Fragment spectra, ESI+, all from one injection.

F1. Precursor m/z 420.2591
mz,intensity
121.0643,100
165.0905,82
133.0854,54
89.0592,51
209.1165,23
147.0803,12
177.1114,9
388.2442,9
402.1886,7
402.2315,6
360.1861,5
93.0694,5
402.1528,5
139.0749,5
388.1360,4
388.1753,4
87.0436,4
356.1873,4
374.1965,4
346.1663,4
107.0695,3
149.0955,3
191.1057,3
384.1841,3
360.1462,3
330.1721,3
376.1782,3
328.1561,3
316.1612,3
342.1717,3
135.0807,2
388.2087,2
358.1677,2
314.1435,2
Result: Likely OCCOCCOCCOCCOCCOCCOCCOc1ccccc1 (C20H34O8, [M+NH4]+). RT = 6.0 min.
Peak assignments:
89.0592: C4H9O2+ from *CCOCCO
93.0694: C7H9+
121.0643: C8H9O+ from *CCOc1ccccc1
133.0854: C6H13O3+ from *CCOCCOCCO
139.0749: C8H11O2+ from *OCCOc1ccccc1
147.0803: C10H11O+
165.0905: C10H13O2+ from *CCOCCOc1ccccc1
177.1114: C8H17O4+ from *CCOCCOCCOCCO
209.1165: C12H17O3+ from *CCOCCOCCOc1ccccc1
Ranked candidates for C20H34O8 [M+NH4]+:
OCCOCCOCCOCCOCCOCCOCCOc1ccccc1: 0.76
none of these: 0.24

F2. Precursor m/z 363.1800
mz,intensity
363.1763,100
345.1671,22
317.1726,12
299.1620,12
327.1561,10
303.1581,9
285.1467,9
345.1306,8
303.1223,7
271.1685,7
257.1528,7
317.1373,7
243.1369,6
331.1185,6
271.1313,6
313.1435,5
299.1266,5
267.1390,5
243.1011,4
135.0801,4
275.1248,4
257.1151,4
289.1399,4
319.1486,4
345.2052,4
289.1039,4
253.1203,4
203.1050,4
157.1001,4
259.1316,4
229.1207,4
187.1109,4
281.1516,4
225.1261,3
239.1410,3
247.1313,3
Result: Mass differences fit CH2O2 to 317.1726, C2H6O to 317.1373, C2H4O2 to 303.1581, CH2O2 + H2O to 299.1620. Fragments with one fitting formula: 135.0801 C9H11O+. RT = 6.0 min

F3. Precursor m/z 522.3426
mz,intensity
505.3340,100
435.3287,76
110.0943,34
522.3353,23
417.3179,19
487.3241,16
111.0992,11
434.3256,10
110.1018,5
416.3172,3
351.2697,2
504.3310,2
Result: Best ion formula, uncertain: C29H48NO7+. This spectrum alone may not be enough to confirm it. Much of the strong signal is not assigned to this ion. RT = 6.0 min

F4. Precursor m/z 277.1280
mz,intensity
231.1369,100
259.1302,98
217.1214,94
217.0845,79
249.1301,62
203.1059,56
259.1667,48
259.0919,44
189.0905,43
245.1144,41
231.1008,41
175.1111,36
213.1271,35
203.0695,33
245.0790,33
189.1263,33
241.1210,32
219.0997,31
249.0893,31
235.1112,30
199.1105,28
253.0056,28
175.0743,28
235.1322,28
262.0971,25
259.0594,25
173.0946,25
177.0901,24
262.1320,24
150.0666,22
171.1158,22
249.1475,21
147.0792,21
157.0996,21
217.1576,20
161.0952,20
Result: Best ion formula, uncertain: C12H21O7+. This scan alone may not settle the call. RT = 6.1 min

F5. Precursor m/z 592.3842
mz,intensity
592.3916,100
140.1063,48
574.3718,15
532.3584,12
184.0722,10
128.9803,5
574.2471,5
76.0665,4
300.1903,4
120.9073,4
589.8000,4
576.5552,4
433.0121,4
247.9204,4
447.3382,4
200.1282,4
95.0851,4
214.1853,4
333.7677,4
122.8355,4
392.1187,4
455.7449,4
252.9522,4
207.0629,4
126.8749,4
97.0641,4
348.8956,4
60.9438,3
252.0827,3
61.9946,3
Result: Mass differences fit H2O to 574.3718. Fragments with one fitting formula: 140.1063 C8H14NO+, 97.0641 C6H9O+, 95.0851 C7H11+. RT = 6.1 min

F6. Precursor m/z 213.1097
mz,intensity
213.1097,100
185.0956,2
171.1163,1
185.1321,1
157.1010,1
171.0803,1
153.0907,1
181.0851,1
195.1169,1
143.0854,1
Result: Ion formula C9H18NaO4+; adduct and structure open. Another ion of the same compound would help confirm this. RT = 6.1 min

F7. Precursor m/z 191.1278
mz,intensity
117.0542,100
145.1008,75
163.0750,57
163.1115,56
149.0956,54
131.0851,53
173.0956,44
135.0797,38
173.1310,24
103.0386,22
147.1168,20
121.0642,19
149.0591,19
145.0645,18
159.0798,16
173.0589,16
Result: Ion formula C9H19O4+; adduct and structure open. This scan alone may not settle the call. RT = 6.1 min

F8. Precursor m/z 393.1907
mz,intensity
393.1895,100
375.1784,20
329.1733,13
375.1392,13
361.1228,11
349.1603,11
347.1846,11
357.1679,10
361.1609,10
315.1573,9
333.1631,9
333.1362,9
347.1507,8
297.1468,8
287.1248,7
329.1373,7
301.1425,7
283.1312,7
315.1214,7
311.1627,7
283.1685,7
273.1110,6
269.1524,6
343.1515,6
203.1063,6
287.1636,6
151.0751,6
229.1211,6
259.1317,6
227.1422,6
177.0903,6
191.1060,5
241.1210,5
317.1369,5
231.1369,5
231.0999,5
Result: C21H29O7+; most likely C21H28O7 as [M+H]+. No structure assigned. RT = 6.2 min.
Peak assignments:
151.0751: C9H11O2+
177.0903: C11H13O2+
191.1060: C12H15O2+
203.1063: C13H15O2+ (C8H14O5 lost)
227.1422: C16H19O+ (C5H10O6 lost)
229.1211: C15H17O2+ (C6H12O5 lost)
231.0999: C14H15O3+ (C7H14O4 lost)
231.1369: C15H19O2+ (C6H10O5 lost)
241.1210: C16H17O2+ (C5H12O5 lost)
259.1317: C16H19O3+ (C5H10O4 lost)
269.1524: C18H21O2+ (C3H8O5 lost)
273.1110: C16H17O4+ (C5H12O3 lost)
283.1312: C18H19O3+ (C3H10O4 lost)
283.1685: C19H23O2+ (C2H6O5 lost)
287.1636: C18H23O3+ (C3H6O4 lost)
297.1468: C19H21O3+ (C2H8O4 lost)
301.1425: C18H21O4+ (C3H8O3 lost)
311.1627: C20H23O3+ (CH6O4 lost)
315.1214: C18H19O5+ (C3H10O2 lost)
315.1573: C19H23O4+ (C2H6O3 lost)
317.1369: C18H21O5+ (C3H8O2 lost)
329.1373: C19H21O5+ (C2H8O2 lost)
329.1733: C20H25O4+ (CH2O2 + H2O lost)
347.1846: C20H27O5+ (CH2O2 lost)
357.1679: C21H25O5+ (2 H2O lost)
375.1784: C21H27O6+ (H2O lost)
393.1895: C21H29O7+ (precursor)

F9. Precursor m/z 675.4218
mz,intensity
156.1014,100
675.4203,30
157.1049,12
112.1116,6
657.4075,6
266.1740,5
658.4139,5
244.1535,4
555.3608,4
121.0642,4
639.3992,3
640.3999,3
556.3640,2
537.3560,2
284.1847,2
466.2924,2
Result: Best ion formula, uncertain: C37H59N2O9+. Another ion of the same compound would help confirm this. RT = 6.2 min.
Peak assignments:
112.1116: C7H14N+
156.1014: C8H14NO2+
244.1535: C12H22NO4+
266.1740: C15H24NO3+
555.3608: C29H51N2O8+ (C8H8O lost)
657.4075: C37H57N2O8+ (H2O lost)
675.4203: C37H59N2O9+ (precursor)

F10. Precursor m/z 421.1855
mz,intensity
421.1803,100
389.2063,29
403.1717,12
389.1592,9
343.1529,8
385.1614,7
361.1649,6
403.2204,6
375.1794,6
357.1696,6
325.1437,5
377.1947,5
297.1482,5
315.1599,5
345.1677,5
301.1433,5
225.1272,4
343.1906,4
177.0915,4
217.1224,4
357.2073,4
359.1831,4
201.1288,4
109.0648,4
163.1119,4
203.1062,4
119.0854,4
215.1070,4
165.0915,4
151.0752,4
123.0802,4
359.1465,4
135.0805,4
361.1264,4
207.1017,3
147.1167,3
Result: Mass differences fit CO2 to 377.1947, CH2O2 to 375.1794. Fragments with one fitting formula: 151.0752 C9H11O2+, 147.1167 C11H15+, 123.0802 C8H11O+, 119.0854 C9H11+, 109.0648 C7H9O+. RT = 6.2 min

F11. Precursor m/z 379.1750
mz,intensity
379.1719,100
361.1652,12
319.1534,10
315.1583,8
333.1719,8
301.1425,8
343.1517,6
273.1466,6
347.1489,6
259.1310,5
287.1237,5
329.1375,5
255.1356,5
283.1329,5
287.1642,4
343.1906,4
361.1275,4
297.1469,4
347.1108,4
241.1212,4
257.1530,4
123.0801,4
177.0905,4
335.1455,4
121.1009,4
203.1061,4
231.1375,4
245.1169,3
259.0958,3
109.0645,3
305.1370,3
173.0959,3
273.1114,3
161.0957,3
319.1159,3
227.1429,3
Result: C20H27O7+; most likely C20H26O7 as [M+H]+. No structure assigned. RT = 6.2 min.
Peak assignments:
109.0645: C7H9O+
121.1009: C9H13+
123.0801: C8H11O+
161.0957: C11H13O+
173.0959: C12H13O+
177.0905: C11H13O2+
203.1061: C13H15O2+ (C7H12O5 lost)
227.1429: C16H19O+ (C4H8O6 lost)
231.1375: C15H19O2+ (C5H8O5 lost)
241.1212: C16H17O2+ (C4H10O5 lost)
245.1169: C15H17O3+ (C5H10O4 lost)
257.1530: C17H21O2+ (C3H6O5 lost)
259.0958: C15H15O4+ (C5H12O3 lost)
259.1310: C16H19O3+ (C4H8O4 lost)
273.1114: C16H17O4+ (C4H10O3 lost)
273.1466: C17H21O3+ (C3H6O4 lost)
297.1469: C19H21O3+ (CH6O4 lost)
301.1425: C18H21O4+ (C2H6O3 lost)
305.1370: C17H21O5+ (C3H6O2 lost)
315.1583: C19H23O4+ (CH2O2 + H2O lost)
319.1159: C17H19O6+ (C3H8O lost)
319.1534: C18H23O5+ (C2H4O2 lost)
329.1375: C19H21O5+ (CH6O2 lost)
379.1719: C20H27O7+ (precursor)

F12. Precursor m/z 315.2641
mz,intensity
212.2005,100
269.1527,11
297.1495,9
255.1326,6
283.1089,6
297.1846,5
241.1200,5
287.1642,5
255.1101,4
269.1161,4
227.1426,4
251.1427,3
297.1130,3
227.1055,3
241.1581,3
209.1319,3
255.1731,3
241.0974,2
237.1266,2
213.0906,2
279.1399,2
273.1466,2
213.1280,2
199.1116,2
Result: Likely 2-[3-(decanoylamino)propyl-dimethylazaniumyl]acetate, CCCCCCCCCC(=O)NCCC[N+](C)(C)CC(=O)[O-] (C17H34N2O3, [M+H]+). RT = 6.2 min.
Peak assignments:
212.2005: C13H26NO+ from *CCCNC(=O)CCCCCCCCC
Ranked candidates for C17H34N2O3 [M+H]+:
2-[3-(decanoylamino)propyl-dimethylazaniumyl]acetate, CCCCCCCCCC(=O)NCCC[N+](C)(C)CC(=O)[O-]: 0.70
none of these: 0.30

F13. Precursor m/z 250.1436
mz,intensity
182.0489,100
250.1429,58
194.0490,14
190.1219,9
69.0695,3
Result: Ion formula C14H20NO3+; adduct and structure open. This scan alone may not settle the call. RT = 6.3 min

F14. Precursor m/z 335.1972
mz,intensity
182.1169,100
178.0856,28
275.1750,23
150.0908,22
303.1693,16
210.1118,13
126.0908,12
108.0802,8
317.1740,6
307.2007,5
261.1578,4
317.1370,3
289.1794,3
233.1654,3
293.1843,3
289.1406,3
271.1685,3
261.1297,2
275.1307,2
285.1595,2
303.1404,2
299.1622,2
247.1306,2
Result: Best ion formula, uncertain: C18H27N2O4+. RT = 6.3 min.
Peak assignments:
108.0802: C7H10N+
126.0908: C7H12NO+
150.0908: C9H12NO+ (C9H15NO3 lost)
178.0856: C10H12NO2+ (C8H15NO2 lost)
182.1169: C10H16NO2+ (C8H11NO2 lost)
210.1118: C11H16NO3+ (C7H11NO lost)
275.1750: C16H23N2O2+ (C2H4O2 lost)
303.1693: C17H23N2O3+ (CH4O lost)
307.2007: C17H27N2O3+ (CO lost)

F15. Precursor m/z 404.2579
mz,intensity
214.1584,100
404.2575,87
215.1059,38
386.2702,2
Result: Best ion formula, uncertain: C27H34NO2+. RT = 6.3 min.
Peak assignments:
214.1584: C15H20N+ (C12H14O2 lost)
215.1059: C14H15O2+ (C13H19N lost)
404.2575: C27H34NO2+ (precursor)

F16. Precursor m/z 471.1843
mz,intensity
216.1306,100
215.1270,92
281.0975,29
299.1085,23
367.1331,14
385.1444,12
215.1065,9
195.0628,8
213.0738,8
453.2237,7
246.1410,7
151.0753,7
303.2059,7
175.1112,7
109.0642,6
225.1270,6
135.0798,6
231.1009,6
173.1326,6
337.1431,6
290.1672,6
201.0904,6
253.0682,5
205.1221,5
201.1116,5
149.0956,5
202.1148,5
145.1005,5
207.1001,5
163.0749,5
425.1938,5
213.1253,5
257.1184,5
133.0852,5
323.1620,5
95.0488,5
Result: Fragments with one fitting formula: 149.0956 C10H13O+, 135.0798 C9H11O+, 109.0642 C7H9O+. RT = 6.4 min

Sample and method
Source given for the study: environmental samples
MS platform: LTQ Orbitrap Elite
Study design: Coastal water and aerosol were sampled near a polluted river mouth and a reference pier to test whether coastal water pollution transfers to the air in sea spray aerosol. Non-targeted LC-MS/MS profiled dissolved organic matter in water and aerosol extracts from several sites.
Material: seawater or river water
Extract: PPL solid-phase extraction
Setting: surf zone
Method: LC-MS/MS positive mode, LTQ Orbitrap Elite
Site: Imperial Beach
Latitude and longitude as deposited: 32.58 N, 117.13 W
Data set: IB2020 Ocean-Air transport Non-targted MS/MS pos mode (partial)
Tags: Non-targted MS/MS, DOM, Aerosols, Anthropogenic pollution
